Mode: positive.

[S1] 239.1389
ion at 124.0758, 64 = C7H10NO+
ion at 133.0762, 67 = C8H9N2+
ion at 134.0600, 68 = C8H8NO+
ion at 135.0920, 94 = C8H11N2+
ion at 150.0790, 47
ion at 153.0660, 94 = C7H9N2O2+ loss of C5H10O
ion at 165.1026, 864 = C9H13N2O+ loss of C3H6O2
ion at 166.0867, 60 = C9H12NO2+ loss of C3H7NO
ion at 166.1068, 92
ion at 180.1018, 45 = C10H14NO2+ loss of C2H5NO
ion at 181.0612, 58 = C8H9N2O3+ loss of C4H10
ion at 197.1289, 999 = C10H17N2O2+ loss of C2H2O
ion at 198.1320, 129
ion at 207.1130, 178 = C11H15N2O2+ loss of CH4O
C12H19N2O3+; most likely C12H18N2O3 as [M+H]+. No structure assigned. (p = 0.78). Eluted at 474 s.

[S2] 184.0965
ion at 69.0701, 50 = C5H9+
ion at 70.0652, 833 = C4H8N+
ion at 72.0804, 48 = C4H10N+
ion at 86.0967, 71 = C5H12N+ loss of C4H2O3
ion at 87.0446, 56 = C4H7O2+ loss of C5H7NO
ion at 96.0554, 59
ion at 96.0810, 165 = C6H10N+ loss of C3H4O3
ion at 97.9685, 68
ion at 115.0545, 72
ion at 124.0759, 999 = C7H10NO+ loss of C2H4O2
ion at 125.0787, 80
ion at 146.0580, 140
ion at 182.0843, 100
ion at 184.0965, 931 = C9H14NO3+ (precursor)
C9H14NO3+; most likely C9H13NO3 as [M+H]+. No structure assigned. (p = 0.83). Eluted at 475 s.

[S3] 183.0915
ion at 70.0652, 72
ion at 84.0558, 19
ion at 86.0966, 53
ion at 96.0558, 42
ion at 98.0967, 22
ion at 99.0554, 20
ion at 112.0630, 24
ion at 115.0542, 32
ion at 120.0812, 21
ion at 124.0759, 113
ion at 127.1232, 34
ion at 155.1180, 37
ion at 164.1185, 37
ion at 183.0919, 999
Ion formula probably C12H11N2+. Eluted at 480 s.

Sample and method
Organism: Streptomyces
MS platform: maXis
Preparation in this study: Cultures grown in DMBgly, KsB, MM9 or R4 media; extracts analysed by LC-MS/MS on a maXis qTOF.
Sample: medium: R4; strain: SW4
Data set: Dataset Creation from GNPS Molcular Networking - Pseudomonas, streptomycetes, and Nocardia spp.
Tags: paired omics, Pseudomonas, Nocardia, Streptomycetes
